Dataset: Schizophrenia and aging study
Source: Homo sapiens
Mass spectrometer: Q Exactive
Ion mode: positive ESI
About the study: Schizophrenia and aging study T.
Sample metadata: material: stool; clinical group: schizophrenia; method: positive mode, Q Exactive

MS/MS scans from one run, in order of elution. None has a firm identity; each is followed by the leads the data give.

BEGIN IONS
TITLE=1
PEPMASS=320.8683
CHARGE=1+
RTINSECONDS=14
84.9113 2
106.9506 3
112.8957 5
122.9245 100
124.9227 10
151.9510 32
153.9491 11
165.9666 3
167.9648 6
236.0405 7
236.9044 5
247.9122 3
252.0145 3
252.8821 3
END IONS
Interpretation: Reads as inorganic or metal-containing ion. (p = 0.80)

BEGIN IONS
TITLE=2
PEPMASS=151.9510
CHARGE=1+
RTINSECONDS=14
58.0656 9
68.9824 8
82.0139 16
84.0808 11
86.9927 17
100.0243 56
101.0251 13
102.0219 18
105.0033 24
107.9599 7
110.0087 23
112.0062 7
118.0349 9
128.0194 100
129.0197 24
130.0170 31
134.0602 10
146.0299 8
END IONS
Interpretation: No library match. No formula scored well.

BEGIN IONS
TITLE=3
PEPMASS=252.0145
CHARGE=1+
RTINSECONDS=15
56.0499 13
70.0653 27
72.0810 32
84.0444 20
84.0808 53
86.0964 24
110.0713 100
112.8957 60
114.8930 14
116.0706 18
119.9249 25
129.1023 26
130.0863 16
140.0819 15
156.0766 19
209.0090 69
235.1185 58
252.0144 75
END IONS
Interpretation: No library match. No formula scored well. Losses from the precursor: HNCO to 209.0090.

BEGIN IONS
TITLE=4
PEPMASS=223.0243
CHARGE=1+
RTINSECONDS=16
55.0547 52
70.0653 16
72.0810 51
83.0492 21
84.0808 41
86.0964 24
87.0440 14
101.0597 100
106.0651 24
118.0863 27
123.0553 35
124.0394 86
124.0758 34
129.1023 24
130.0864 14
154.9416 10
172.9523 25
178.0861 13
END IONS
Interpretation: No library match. No formula scored well.

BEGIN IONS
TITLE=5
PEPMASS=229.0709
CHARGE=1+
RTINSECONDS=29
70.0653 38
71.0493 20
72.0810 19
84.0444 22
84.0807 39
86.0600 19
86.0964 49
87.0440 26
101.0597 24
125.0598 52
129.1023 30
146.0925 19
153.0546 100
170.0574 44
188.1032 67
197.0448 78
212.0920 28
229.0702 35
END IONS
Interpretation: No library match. No formula scored well. Losses from the precursor: CH4O to 197.0448. Fragments with one fitting formula: 153.0546 C8H9O3+, 146.0925 C5H12N3O2+, 125.0598 C7H9O2+, 101.0597 C5H9O2+, 87.0440 C4H7O2+, 86.0600 C4H8NO+, 84.0444 C4H6NO+, 71.0493 C4H7O+, 70.0653 C4H8N+. Possible markers: 84.0444 (glutamate or glutamine fragment), 70.0653 (proline immonium).

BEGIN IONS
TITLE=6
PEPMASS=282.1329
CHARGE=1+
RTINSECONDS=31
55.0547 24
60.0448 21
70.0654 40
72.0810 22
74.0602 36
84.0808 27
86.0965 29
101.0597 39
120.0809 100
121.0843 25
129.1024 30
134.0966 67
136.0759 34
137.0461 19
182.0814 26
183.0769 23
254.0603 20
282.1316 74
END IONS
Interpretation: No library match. Ranked ion formulas (unconfirmed): C14H20NO5+, score 0.83. Top candidate: [M+H]+ of C14H19NO5. Assuming C14H20NO5+: main product ions: 182.0814 C9H12NO3+, 136.0759 C8H10NO+, 134.0966 C9H12N+, 120.0809 C8H10N+, 101.0597 C5H9O2+, 86.0965 C5H12N+, 84.0808 C5H10N+, 74.0602 C3H8NO+, 72.0810 C4H10N+, 70.0654 C4H8N+, 60.0448 C2H6NO+, 55.0547 C4H7+. Losses from the precursor: C6H10O4 to 136.0759, C6H10O5 to 120.0809.

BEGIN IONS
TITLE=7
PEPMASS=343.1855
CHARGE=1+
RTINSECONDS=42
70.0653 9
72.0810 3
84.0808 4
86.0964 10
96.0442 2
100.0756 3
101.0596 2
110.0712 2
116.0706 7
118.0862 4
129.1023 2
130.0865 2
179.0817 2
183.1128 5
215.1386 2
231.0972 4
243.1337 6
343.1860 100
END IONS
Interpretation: Best ion formula, uncertain: C16H27N2O6+. Another ion of the same compound would help confirm this. (p = 0.66).
Peak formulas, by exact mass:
- 70.0653: C4H8N+
- 72.0810: C4H10N+
- 84.0808: C5H10N+
- 86.0964: C5H12N+
- 96.0442: C5H6NO+
- 100.0756: C5H10NO+
- 101.0596: C5H9O2+
- 116.0706: C5H10NO2+
- 118.0862: C5H12NO2+
- 129.1023: C6H13N2O+
- 130.0865: C6H12NO2+
- 179.0817: C9H11N2O2+ (loss of C7H16O4)
- 183.1128: C9H15N2O2+ (loss of C7H12O4)
- 215.1386: C10H19N2O3+ (loss of C6H8O3)
- 231.0972: C9H15N2O5+ (loss of C7H12O)
- 243.1337: C11H19N2O4+ (loss of C5H8O2)
- 343.1860: precursor

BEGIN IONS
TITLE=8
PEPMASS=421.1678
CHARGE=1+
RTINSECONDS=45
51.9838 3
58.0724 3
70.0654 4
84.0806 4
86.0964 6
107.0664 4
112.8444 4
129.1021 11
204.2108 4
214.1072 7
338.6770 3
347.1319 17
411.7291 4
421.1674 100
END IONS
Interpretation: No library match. No formula scored well. Fragments with one fitting formula: 129.1021 C6H13N2O+, 86.0964 C5H12N+, 84.0806 C5H10N+, 70.0654 C4H8N+. Possible markers: 86.0964 (leucine or isoleucine immonium), 84.0806 (lysine or pipecolate immonium), 70.0654 (proline immonium).

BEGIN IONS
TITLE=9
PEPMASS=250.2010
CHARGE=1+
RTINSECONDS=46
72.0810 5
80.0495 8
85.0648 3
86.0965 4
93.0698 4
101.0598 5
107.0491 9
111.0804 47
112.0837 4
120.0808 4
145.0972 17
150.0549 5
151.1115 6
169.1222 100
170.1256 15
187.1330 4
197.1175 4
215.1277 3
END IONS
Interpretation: Likely formula C12H24O4 ([M+NH4]+, ion C12H28NO4+). (p = 0.73).
Peak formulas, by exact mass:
- 93.0698: C7H9+ (loss of C5H19NO4)
- 101.0598: C5H9O2+ (loss of C7H19NO2)
- 107.0491: C7H7O+ (loss of C5H21NO3)
- 111.0804: C7H11O+ (loss of C5H17NO3)
- 151.1115: C10H15O+ (loss of C2H13NO3)
- 169.1222: C10H17O2+ (loss of C2H11NO2)

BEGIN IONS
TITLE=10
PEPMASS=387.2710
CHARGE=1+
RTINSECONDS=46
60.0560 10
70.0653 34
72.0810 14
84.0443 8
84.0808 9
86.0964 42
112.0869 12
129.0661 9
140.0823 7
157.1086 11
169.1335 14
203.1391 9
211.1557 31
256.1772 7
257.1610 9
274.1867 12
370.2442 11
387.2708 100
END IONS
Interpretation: Likely formula C17H34N6O4 ([M+H]+, ion C17H35N6O4+). (p = 0.95).
Chance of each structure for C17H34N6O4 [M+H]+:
- Arg-Val-Ile, CCC(C)C(NC(=O)C(NC(=O)C(N)CCCN=C(N)N)C(C)C)C(=O)O 0.17
- Arg-Val-Leu, CC(C)CC(NC(=O)C(NC(=O)C(N)CCCN=C(N)N)C(C)C)C(=O)O 0.09
- something else 0.74
Peak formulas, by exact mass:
- 70.0653: C4H8N+
- 72.0810: C4H10N+
- 84.0443: C4H6NO+
- 84.0808: C5H10N+
- 86.0964: C5H12N+
- 112.0869: C5H10N3+
- 129.0661: C5H9N2O2+
- 140.0823: C6H10N3O+
- 157.1086: C6H13N4O+
- 169.1335: C9H17N2O+
- 203.1391: C9H19N2O3+ (loss of C8H16N4O)
- 211.1557: C10H19N4O+ (loss of C7H16N2O3)
- 256.1772: C11H22N5O2+ (loss of C6H13NO2)
- 257.1610: C11H21N4O3+ (loss of C6H14N2O)
- 274.1867: C11H24N5O3+ (loss of C6H11NO)
- 370.2442: C17H32N5O4+ (loss of NH3)
- 387.2708: precursor

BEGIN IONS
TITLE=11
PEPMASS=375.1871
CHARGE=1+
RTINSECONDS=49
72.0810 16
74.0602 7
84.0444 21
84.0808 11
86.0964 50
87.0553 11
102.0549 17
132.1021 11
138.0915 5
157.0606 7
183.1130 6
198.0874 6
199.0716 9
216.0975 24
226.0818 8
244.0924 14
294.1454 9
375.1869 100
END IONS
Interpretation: [M+H]+ of C15H26N4O7; a weak lead is Asn-Glu-Ile, CCC(C)C(NC(=O)C(CCC(=O)O)NC(=O)C(N)CC(N)=O)C(=O)O or something close to it. (p = 0.52).
Chance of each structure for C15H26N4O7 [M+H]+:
- Asn-Glu-Ile, CCC(C)C(NC(=O)C(CCC(=O)O)NC(=O)C(N)CC(N)=O)C(=O)O 0.34
- Asn-Glu-Leu, CC(C)CC(NC(=O)C(CCC(=O)O)NC(=O)C(N)CC(N)=O)C(=O)O 0.03
- something else 0.63
Peak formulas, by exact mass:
- 72.0810: C4H10N+
- 74.0602: C3H8NO+
- 84.0444: C4H6NO+
- 84.0808: C5H10N+
- 86.0964: C5H12N+
- 87.0553: C3H7N2O+
- 102.0549: C4H8NO2+
- 132.1021: C6H14NO2+
- 138.0915: C8H12NO+
- 157.0606: C6H9N2O3+
- 183.1130: C9H15N2O2+ (loss of C6H12N2O5)
- 198.0874: C8H12N3O3+ (loss of C7H15NO4)
- 199.0716: C8H11N2O4+ (loss of C7H16N2O3)
- 216.0975: C8H14N3O4+ (loss of C7H13NO3)
- 226.0818: C9H12N3O4+ (loss of C6H15NO3)
- 244.0924: C9H14N3O5+ (loss of C6H13NO2)
- 294.1454: C14H20N3O4+ (loss of CH7NO3)
- 375.1869: precursor

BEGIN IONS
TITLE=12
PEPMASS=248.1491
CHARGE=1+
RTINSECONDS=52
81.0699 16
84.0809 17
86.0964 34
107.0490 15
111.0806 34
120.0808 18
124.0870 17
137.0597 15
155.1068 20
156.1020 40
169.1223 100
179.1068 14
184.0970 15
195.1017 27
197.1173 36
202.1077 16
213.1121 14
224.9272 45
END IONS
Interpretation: Best ion formula, uncertain: C11H22NO5+. (p = 0.83).
Peak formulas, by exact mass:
- 81.0699: C6H9+ (loss of C5H13NO5)
- 84.0809: C5H10N+ (loss of C6H12O5)
- 86.0964: C5H12N+ (loss of C6H10O5)
- 107.0490: C7H7O+ (loss of C4H15NO4)
- 111.0806: C7H11O+ (loss of C4H11NO4)
- 120.0808: C8H10N+ (loss of C3H12O5)
- 137.0597: C8H9O2+ (loss of C3H13NO3)
- 155.1068: C9H15O2+ (loss of C2H7NO3)
- 156.1020: C8H14NO2+ (loss of C3H8O3)
- 169.1223: C10H17O2+ (loss of CH5NO3)
- 184.0970: C9H14NO3+ (loss of C2H8O2)
- 195.1017: C11H15O3+ (loss of 2 H2O + NH3)
- 202.1077: C9H16NO4+ (loss of C2H6O)
- 213.1121: C11H17O4+ (loss of H2O + NH3)

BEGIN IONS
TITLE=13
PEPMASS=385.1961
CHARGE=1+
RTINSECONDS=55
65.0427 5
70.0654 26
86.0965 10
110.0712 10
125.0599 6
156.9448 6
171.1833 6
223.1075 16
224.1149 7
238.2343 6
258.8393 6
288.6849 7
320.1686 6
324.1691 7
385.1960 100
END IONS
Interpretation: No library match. No formula scored well. Fragments with one fitting formula: 125.0599 C7H9O2+, 110.0712 C5H8N3+, 86.0965 C5H12N+, 70.0654 C4H8N+. Possible markers: 110.0712 (histidine immonium), 86.0965 (leucine or isoleucine immonium), 70.0654 (proline immonium).

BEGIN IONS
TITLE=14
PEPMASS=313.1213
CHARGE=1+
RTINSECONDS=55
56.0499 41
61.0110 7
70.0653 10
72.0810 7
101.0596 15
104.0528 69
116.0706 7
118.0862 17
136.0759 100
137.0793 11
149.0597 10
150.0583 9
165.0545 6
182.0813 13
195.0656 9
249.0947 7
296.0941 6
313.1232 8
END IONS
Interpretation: [M+H]+ of C14H20N2O4S; a weak lead is Methionyl-tyrosine, CSCCC(N)C(=O)NC(Cc1ccc(O)cc1)C(=O)O or something close to it. (p = 0.59).
Chance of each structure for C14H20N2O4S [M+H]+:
- Methionyl-tyrosine, CSCCC(N)C(=O)NC(Cc1ccc(O)cc1)C(=O)O 0.59
- something else 0.41
Peak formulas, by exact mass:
- 56.0499: C3H6N+
- 61.0110: C2H5S+
- 70.0653: C4H8N+
- 72.0810: C4H10N+
- 101.0596: C5H9O2+
- 104.0528: C4H10NS+
- 116.0706: C5H10NO2+ (loss of C9H11NO2S)
- 118.0862: C5H12NO2+ (loss of C9H9NO2S)
- 136.0759: C8H10NO+ (loss of C6H11NO3S)
- 149.0597: C9H9O2+ (loss of C5H12N2O2S)
- 150.0583: C5H12NO2S+ (loss of C9H9NO2)
- 165.0545: C9H9O3+ (loss of C5H12N2OS)
- 182.0813: C9H12NO3+ (loss of C5H9NOS)
- 195.0656: C10H11O4+ (loss of C4H10N2S)
- 313.1232: precursor

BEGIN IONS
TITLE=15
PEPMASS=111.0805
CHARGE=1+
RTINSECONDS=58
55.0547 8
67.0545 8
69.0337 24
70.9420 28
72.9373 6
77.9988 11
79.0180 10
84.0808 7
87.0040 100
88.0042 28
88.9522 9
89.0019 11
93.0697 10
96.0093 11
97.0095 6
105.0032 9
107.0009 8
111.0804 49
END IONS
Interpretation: Best ion formula, uncertain: C7H11O+. May be an in-source fragment. Some main peaks are unassigned, so the spectrum may be mixed.
